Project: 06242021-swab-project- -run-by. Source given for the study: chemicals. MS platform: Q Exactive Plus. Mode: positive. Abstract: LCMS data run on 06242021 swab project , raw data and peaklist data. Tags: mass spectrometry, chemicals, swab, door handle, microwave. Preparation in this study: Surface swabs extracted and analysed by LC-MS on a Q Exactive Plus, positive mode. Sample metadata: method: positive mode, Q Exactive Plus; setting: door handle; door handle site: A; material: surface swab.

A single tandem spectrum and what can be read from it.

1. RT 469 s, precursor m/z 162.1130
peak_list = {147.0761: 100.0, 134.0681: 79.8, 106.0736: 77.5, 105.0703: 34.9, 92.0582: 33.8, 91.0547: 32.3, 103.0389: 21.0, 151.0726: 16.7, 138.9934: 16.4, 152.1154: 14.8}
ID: Composition C7H16NO3+; not identified further. A better scan would help confirm this.
